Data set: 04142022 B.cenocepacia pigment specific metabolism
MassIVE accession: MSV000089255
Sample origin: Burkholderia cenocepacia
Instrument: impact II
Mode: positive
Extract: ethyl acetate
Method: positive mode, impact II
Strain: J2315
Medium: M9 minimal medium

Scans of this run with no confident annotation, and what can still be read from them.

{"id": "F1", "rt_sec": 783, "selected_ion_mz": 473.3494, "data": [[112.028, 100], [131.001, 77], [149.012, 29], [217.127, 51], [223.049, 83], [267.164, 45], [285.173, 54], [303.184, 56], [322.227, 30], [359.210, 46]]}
Unknown.

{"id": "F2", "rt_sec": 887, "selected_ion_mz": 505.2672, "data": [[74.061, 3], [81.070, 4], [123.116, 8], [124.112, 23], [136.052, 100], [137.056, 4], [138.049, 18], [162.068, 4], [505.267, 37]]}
Low-mass fragments fit 124.112 C8H14N+, 123.116 C9H15+.

{"id": "F3", "rt_sec": 1036, "selected_ion_mz": 585.4830, "data": [[70.065, 24, "C4H8N+"], [83.085, 6, "C6H11+"], [115.086, 100, "C5H11N2O+"], [116.070, 31, "C5H10NO2+"], [116.090, 7], [133.097, 8, "C5H13N2O2+"], [159.075, 6, "C6H11N2O3+"], [351.302, 4, "C21H39N2O2+"], [352.285, 13, "C21H38NO3+"], [585.484, 82, "precursor"]]}
Best ion formula, uncertain: C33H65N2O6+. Likely class: Carboxylic acids and derivatives. (p = 0.73)

{"id": "F4", "rt_sec": 1169, "selected_ion_mz": 495.4867, "data": [[103.122, 3], [254.248, 100, "C16H32NO+"], [255.251, 14], [267.279, 5, "C17H35N2+"], [282.279, 90, "C18H36NO+"], [283.282, 17], [285.290, 8, "C17H37N2O+"], [295.310, 4, "C19H39N2+"], [313.321, 7, "C19H41N2O+ loss of C12H22O"], [495.487, 44, "precursor"]]}
C31H63N2O2+; most likely C31H62N2O2 as [M+H]+. No structure assigned. Likely class: Fatty Acyls. (p = 0.90).
Structure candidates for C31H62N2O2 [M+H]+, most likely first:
CCCCCCCCCCCCCC(=O)N(C)CCCN(C)C(=O)CCCCCCCCCCC (in silico) (0.16)
none of these (0.84)

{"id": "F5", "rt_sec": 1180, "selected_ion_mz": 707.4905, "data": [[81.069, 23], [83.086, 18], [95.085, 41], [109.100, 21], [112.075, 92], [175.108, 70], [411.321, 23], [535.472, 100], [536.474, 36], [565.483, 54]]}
Low-mass fragments fit 83.086 C6H11+.

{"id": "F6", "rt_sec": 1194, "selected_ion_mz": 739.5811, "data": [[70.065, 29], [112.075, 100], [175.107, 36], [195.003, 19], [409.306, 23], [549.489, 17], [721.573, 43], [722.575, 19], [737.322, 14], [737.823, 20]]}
Ranked ion formulas (unconfirmed): C42H79N2O8+ (score 0.40, explains 82%). Mass differences fit H2O to 721.573. Low-mass fragments fit 70.065 C4H8N+. Commonly read as 70.065 (proline immonium), though other structures fit.

{"id": "F7", "rt_sec": 1196, "selected_ion_mz": 743.4825, "data": [[95.085, 5, "C7H11+"], [195.003, 100, "C3H9NaO6P+"], [743.483, 43, "precursor"]]}
Best ion formula, uncertain: C38H73NaO10P+.

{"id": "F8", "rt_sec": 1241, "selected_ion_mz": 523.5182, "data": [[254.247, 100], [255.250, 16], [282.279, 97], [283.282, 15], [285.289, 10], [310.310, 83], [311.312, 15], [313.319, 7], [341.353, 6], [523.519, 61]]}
Ranked ion formulas (unconfirmed): C33H67N2O2+ (score 0.27, explains 80%).

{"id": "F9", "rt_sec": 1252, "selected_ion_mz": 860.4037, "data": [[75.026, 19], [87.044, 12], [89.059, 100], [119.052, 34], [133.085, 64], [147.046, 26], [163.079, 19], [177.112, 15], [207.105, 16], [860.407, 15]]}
Low-mass fragments fit 89.059 C4H9O2+, 87.044 C4H7O2+. Commonly read as 89.059 (polyethylene glycol unit), though other structures fit.
